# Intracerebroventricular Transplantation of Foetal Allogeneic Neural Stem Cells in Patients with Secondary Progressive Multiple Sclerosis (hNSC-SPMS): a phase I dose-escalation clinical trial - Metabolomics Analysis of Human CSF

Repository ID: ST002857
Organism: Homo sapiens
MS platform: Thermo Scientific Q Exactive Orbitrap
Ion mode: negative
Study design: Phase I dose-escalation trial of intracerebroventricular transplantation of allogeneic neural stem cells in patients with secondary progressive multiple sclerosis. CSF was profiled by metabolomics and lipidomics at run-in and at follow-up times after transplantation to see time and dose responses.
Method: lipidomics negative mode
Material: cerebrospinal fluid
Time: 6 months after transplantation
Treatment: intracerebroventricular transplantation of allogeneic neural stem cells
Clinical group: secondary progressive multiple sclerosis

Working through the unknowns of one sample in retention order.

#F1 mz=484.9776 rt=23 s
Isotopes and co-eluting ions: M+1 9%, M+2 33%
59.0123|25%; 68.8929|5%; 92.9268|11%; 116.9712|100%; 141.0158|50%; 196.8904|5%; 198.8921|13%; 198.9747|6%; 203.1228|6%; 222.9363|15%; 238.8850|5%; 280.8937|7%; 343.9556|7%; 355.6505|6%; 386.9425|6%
Likely inorganic or metal-containing ion.

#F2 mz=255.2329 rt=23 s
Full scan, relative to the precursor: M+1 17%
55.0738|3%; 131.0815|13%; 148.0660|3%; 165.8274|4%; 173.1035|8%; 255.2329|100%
Ion formula C16H31O2-; adduct and structure open.

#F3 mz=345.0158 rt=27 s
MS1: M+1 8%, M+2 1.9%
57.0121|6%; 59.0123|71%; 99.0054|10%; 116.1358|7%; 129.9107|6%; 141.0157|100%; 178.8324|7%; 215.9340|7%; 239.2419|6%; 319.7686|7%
Likely salt cluster ion: C8H13O9Na4-.

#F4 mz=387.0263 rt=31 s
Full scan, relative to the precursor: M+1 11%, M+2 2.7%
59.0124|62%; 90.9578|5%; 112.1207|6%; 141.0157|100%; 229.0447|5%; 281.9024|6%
Likely salt cluster ion: C10H15O10Na4-. A better scan would help confirm this.

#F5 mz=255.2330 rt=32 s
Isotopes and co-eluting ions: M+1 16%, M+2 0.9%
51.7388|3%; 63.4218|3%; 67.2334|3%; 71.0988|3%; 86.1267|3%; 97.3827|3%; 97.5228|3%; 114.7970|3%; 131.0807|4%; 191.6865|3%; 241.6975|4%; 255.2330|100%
Tentative composition C16H31O2-. A better scan would help confirm this.

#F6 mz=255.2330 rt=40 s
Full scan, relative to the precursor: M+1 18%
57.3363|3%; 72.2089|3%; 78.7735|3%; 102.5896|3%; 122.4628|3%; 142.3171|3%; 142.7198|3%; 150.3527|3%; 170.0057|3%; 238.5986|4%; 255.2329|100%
Ion formula C16H31O2-; adduct and structure open. A better scan would help confirm this.

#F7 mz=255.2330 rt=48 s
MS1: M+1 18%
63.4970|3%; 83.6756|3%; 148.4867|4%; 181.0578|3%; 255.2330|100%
Tentative composition C16H31O2-. A better scan would help confirm this.

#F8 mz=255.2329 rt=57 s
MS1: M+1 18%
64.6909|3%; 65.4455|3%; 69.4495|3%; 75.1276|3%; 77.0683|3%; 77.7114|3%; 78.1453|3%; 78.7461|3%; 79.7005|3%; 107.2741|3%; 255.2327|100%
Tentative composition C16H31O2-. A better scan would help confirm this.

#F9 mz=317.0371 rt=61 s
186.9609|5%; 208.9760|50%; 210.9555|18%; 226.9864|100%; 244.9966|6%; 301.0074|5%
Likely inorganic or metal-containing ion.

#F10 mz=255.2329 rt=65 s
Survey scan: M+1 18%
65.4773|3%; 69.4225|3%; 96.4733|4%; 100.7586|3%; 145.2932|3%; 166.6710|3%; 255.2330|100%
Ion formula C16H31O2-; adduct and structure open. A better scan would help confirm this.

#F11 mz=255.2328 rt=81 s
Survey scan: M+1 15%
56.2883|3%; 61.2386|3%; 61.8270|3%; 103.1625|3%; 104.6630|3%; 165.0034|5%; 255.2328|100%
Tentative composition C16H31O2-. A better scan would help confirm this.

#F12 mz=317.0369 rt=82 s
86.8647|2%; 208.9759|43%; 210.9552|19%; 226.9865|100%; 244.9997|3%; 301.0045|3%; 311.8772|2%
Likely inorganic or metal-containing ion.

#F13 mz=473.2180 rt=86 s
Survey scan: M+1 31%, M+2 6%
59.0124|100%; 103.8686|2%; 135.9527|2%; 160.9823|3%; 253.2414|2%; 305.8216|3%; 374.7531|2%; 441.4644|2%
Tentative composition C26H33O8-. A better scan would help confirm this.

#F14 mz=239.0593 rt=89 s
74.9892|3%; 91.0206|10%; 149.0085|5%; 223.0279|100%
Ranked ion formulas (unconfirmed): C11H12ClN2O2-, score 0.66. Top candidate: [M-H]- of C11H13ClN2O2. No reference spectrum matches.

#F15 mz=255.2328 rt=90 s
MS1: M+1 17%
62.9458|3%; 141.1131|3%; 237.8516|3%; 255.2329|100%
Tentative composition C16H31O2-.
